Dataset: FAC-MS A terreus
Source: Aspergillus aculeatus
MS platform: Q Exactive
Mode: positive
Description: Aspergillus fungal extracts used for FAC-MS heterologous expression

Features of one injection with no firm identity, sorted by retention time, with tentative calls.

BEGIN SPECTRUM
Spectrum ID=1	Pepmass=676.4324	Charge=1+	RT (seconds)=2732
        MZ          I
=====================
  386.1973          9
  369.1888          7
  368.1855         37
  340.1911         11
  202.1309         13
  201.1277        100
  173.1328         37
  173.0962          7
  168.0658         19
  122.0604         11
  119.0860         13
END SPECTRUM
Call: Fragments with one fitting formula: 122.0604 C7H8NO+, 119.0860 C9H11+. No confident formula. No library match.

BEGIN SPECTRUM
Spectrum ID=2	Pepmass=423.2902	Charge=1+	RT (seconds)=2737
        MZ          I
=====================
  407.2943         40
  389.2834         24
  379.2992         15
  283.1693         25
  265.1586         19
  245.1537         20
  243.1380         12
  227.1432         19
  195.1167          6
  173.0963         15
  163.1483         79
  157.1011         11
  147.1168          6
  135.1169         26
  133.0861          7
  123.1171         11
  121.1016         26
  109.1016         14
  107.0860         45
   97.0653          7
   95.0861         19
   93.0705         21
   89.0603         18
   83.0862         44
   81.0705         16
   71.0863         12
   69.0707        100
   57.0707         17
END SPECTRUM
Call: Fragments with one fitting formula: 163.1483 C12H19+, 147.1168 C11H15+, 123.1171 C9H15+, 121.1016 C9H13+, 109.1016 C8H13+, 107.0860 C8H11+, 97.0653 C6H9O+, 95.0861 C7H11+, 93.0705 C7H9+, 89.0603 C4H9O2+, 83.0862 C6H11+, 81.0705 C6H9+, 71.0863 C5H11+, 69.0707 C5H9+, 57.0707 C4H9+. Possible markers: 89.0603 (polyethylene glycol unit). No confident formula. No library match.

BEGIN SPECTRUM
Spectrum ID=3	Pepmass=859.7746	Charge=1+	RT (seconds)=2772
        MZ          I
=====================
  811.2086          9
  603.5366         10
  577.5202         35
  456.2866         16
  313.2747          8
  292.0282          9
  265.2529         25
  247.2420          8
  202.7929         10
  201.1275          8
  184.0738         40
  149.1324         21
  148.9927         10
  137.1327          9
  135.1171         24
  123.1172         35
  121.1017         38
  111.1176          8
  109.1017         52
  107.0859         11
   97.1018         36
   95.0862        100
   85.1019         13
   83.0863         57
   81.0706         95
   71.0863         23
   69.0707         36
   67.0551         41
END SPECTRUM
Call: Fragments with one fitting formula: 137.1327 C10H17+, 123.1172 C9H15+, 121.1017 C9H13+, 111.1176 C8H15+, 109.1017 C8H13+, 107.0859 C8H11+, 97.1018 C7H13+, 95.0862 C7H11+, 85.1019 C6H13+, 83.0863 C6H11+, 81.0706 C6H9+, 71.0863 C5H11+, 69.0707 C5H9+, 67.0551 C5H7+. No confident formula. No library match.

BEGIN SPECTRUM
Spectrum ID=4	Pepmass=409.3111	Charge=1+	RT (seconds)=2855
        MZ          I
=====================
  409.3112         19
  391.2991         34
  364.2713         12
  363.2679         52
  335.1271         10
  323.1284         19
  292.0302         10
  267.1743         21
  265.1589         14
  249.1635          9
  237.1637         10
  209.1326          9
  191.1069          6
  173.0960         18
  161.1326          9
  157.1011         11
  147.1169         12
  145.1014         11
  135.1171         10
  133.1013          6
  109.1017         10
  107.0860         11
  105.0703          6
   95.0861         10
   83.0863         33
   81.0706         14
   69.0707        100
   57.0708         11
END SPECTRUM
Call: Fragments with one fitting formula: 161.1326 C12H17+, 157.1011 C12H13+, 147.1169 C11H15+, 145.1014 C11H13+, 133.1013 C10H13+, 109.1017 C8H13+, 107.0860 C8H11+, 105.0703 C8H9+, 95.0861 C7H11+, 83.0863 C6H11+, 81.0706 C6H9+, 69.0707 C5H9+, 57.0708 C4H9+. No confident formula. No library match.

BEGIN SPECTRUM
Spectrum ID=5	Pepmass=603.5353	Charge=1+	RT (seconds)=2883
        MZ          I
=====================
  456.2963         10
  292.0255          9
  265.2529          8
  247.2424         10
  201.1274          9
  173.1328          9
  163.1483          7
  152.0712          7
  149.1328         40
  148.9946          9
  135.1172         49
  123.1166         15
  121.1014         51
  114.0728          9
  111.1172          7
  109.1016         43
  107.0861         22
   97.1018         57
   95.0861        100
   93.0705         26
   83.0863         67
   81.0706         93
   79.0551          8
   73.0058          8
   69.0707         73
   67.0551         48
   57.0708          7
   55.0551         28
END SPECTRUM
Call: Fragments with one fitting formula: 163.1483 C12H19+, 152.0712 C8H10NO2+, 121.1014 C9H13+, 111.1172 C8H15+, 109.1016 C8H13+, 107.0861 C8H11+, 97.1018 C7H13+, 95.0861 C7H11+, 93.0705 C7H9+, 83.0863 C6H11+, 81.0706 C6H9+, 79.0551 C6H7+, 69.0707 C5H9+, 67.0551 C5H7+, 57.0708 C4H9+, 55.0551 C4H7+. No confident formula. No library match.

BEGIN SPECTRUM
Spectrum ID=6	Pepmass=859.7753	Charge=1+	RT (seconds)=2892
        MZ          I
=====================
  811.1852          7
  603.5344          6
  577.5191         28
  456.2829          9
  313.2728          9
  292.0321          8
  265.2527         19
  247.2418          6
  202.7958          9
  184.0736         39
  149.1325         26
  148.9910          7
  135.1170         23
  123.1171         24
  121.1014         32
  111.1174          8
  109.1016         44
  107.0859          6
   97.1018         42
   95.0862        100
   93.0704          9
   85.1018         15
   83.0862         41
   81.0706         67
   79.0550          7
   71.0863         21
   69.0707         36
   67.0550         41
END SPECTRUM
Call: Fragments with one fitting formula: 123.1171 C9H15+, 121.1014 C9H13+, 111.1174 C8H15+, 109.1016 C8H13+, 107.0859 C8H11+, 97.1018 C7H13+, 95.0862 C7H11+, 93.0704 C7H9+, 85.1018 C6H13+, 83.0862 C6H11+, 81.0706 C6H9+, 79.0550 C6H7+, 71.0863 C5H11+, 69.0707 C5H9+, 67.0550 C5H7+. No confident formula. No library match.

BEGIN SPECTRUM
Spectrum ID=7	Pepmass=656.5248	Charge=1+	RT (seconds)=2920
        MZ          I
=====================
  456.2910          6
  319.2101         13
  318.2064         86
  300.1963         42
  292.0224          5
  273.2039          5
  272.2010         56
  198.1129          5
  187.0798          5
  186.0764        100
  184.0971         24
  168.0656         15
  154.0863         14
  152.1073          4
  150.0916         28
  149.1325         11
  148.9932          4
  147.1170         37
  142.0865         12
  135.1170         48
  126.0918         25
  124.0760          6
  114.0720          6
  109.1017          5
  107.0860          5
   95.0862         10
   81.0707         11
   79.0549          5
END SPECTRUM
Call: Fragments with one fitting formula: 147.1170 C11H15+, 126.0918 C7H12NO+, 124.0760 C7H10NO+, 109.1017 C8H13+, 95.0862 C7H11+, 81.0707 C6H9+, 79.0549 C6H7+. No confident formula. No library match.

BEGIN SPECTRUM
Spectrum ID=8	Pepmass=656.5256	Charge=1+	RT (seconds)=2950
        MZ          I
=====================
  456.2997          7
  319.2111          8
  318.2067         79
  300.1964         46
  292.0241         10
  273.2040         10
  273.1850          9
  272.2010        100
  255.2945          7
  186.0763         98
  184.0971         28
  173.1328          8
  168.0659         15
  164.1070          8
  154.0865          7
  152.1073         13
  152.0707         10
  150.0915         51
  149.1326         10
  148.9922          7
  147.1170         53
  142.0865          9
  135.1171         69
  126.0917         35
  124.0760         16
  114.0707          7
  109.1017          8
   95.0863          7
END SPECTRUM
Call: Fragments with one fitting formula: 147.1170 C11H15+, 126.0917 C7H12NO+, 124.0760 C7H10NO+, 109.1017 C8H13+, 95.0863 C7H11+. No confident formula. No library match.

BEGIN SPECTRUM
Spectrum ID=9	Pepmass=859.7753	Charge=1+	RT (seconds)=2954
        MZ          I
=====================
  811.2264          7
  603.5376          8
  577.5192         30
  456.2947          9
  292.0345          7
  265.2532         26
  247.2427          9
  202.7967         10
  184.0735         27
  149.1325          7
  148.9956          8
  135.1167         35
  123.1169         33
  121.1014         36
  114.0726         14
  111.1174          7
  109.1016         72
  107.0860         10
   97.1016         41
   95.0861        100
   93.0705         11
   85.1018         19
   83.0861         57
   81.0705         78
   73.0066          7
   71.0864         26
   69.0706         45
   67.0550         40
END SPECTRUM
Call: Fragments with one fitting formula: 123.1169 C9H15+, 121.1014 C9H13+, 111.1174 C8H15+, 109.1016 C8H13+, 107.0860 C8H11+, 97.1016 C7H13+, 95.0861 C7H11+, 93.0705 C7H9+, 85.1018 C6H13+, 83.0861 C6H11+, 81.0705 C6H9+, 71.0864 C5H11+, 69.0706 C5H9+, 67.0550 C5H7+. No confident formula. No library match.

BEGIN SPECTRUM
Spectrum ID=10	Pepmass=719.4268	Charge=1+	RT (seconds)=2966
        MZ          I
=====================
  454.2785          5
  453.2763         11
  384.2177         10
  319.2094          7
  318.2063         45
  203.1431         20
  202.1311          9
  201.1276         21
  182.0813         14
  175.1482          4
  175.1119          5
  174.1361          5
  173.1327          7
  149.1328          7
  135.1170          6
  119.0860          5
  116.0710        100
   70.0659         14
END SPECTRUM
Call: Fragments with one fitting formula: 119.0860 C9H11+, 116.0710 C5H10NO2+, 70.0659 C4H8N+. No confident formula. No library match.

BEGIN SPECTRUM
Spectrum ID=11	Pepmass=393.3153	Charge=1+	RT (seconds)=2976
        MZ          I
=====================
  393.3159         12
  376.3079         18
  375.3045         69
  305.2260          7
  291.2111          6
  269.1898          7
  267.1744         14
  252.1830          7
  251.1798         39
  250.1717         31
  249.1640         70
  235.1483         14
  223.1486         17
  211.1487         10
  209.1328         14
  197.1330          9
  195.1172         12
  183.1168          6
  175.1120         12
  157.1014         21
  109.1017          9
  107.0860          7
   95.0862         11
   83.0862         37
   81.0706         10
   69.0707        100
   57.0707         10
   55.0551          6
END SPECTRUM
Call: Fragments with one fitting formula: 157.1014 C12H13+, 109.1017 C8H13+, 107.0860 C8H11+, 95.0862 C7H11+, 83.0862 C6H11+, 81.0706 C6H9+, 69.0707 C5H9+, 57.0707 C4H9+, 55.0551 C4H7+. No confident formula. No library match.

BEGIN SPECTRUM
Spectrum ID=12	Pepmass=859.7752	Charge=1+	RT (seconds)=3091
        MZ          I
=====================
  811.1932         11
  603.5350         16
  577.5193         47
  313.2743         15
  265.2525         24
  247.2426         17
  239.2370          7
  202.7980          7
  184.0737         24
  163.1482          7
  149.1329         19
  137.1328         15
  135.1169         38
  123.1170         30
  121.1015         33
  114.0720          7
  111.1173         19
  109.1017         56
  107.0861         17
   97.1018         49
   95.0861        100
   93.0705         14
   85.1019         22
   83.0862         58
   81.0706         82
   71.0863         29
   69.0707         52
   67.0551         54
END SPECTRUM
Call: Fragments with one fitting formula: 163.1482 C12H19+, 137.1328 C10H17+, 123.1170 C9H15+, 121.1015 C9H13+, 111.1173 C8H15+, 109.1017 C8H13+, 107.0861 C8H11+, 97.1018 C7H13+, 95.0861 C7H11+, 93.0705 C7H9+, 85.1019 C6H13+, 83.0862 C6H11+, 81.0706 C6H9+, 71.0863 C5H11+, 69.0707 C5H9+, 67.0551 C5H7+. No confident formula. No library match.

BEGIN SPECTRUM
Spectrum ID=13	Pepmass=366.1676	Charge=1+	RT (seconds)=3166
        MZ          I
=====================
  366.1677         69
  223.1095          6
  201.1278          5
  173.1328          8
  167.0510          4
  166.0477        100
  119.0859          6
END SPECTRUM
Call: Fragments with one fitting formula: 119.0859 C9H11+. No confident formula. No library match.

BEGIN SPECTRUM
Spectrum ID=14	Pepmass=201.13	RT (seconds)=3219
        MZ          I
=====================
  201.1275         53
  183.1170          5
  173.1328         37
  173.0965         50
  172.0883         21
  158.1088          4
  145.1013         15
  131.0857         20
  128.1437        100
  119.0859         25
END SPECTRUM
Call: Fragments with one fitting formula: 128.1437 C8H18N+. No confident formula. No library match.

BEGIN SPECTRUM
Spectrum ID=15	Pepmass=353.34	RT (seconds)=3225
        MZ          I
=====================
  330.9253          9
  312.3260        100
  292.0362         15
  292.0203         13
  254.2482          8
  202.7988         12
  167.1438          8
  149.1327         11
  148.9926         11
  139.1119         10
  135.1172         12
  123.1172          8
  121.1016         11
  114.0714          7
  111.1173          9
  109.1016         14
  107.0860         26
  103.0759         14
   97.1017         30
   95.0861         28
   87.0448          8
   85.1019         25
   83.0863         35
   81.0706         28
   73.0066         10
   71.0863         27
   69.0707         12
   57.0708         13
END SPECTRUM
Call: Fragments with one fitting formula: 123.1172 C9H15+, 121.1016 C9H13+, 111.1173 C8H15+, 109.1016 C8H13+, 107.0860 C8H11+, 103.0759 C5H11O2+, 97.1017 C7H13+, 95.0861 C7H11+, 87.0448 C4H7O2+, 85.1019 C6H13+, 83.0863 C6H11+, 81.0706 C6H9+, 71.0863 C5H11+, 69.0707 C5H9+, 57.0708 C4H9+. No confident formula. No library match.

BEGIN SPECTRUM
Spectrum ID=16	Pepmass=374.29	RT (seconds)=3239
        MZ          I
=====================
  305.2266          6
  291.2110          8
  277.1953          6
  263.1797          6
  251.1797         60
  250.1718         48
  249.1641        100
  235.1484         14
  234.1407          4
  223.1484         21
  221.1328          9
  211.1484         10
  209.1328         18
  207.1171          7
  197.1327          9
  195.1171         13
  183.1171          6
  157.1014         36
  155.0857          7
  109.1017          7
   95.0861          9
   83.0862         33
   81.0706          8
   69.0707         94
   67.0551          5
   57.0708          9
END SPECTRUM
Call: Fragments with one fitting formula: 157.1014 C12H13+, 155.0857 C12H11+, 109.1017 C8H13+, 95.0861 C7H11+, 83.0862 C6H11+, 81.0706 C6H9+, 69.0707 C5H9+, 67.0551 C5H7+, 57.0708 C4H9+. No confident formula. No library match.

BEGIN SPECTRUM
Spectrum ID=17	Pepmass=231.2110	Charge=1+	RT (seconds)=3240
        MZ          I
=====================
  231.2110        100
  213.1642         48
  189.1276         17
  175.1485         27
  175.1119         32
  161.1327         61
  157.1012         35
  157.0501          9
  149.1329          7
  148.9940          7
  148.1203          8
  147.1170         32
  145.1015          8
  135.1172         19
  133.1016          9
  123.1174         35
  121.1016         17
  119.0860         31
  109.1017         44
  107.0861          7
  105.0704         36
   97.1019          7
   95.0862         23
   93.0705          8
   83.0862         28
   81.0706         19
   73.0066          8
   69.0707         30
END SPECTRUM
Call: Fragments with one fitting formula: 161.1327 C12H17+, 147.1170 C11H15+, 145.1015 C11H13+, 133.1016 C10H13+, 123.1174 C9H15+, 121.1016 C9H13+, 119.0860 C9H11+, 109.1017 C8H13+, 107.0861 C8H11+, 105.0704 C8H9+, 97.1019 C7H13+, 95.0862 C7H11+, 93.0705 C7H9+, 83.0862 C6H11+, 81.0706 C6H9+, 69.0707 C5H9+. No confident formula. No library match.

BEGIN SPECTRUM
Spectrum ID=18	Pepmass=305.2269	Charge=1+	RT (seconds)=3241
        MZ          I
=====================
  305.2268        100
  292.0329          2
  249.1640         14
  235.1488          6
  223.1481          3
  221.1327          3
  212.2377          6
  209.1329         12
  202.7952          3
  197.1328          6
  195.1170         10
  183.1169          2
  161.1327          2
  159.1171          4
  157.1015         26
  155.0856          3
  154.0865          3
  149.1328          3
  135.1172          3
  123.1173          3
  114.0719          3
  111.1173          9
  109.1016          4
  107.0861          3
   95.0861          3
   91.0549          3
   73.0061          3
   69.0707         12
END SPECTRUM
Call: Fragments with one fitting formula: 161.1327 C12H17+, 159.1171 C12H15+, 157.1015 C12H13+, 155.0856 C12H11+, 123.1173 C9H15+, 111.1173 C8H15+, 109.1016 C8H13+, 107.0861 C8H11+, 95.0861 C7H11+, 91.0549 C7H7+, 69.0707 C5H9+. No confident formula. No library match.

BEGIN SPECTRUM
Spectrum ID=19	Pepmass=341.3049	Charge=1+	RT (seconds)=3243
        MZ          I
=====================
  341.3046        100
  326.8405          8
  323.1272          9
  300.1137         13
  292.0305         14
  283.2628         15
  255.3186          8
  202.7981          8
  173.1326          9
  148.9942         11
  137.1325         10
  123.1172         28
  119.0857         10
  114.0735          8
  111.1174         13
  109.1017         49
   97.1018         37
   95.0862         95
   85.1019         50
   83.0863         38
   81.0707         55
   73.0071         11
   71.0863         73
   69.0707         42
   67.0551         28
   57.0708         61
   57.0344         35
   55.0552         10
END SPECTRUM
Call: Fragments with one fitting formula: 137.1325 C10H17+, 123.1172 C9H15+, 119.0857 C9H11+, 111.1174 C8H15+, 109.1017 C8H13+, 97.1018 C7H13+, 95.0862 C7H11+, 85.1019 C6H13+, 83.0863 C6H11+, 81.0707 C6H9+, 71.0863 C5H11+, 69.0707 C5H9+, 67.0551 C5H7+, 57.0708 C4H9+, 57.0344 C3H5O+, 55.0552 C4H7+. No confident formula. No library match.
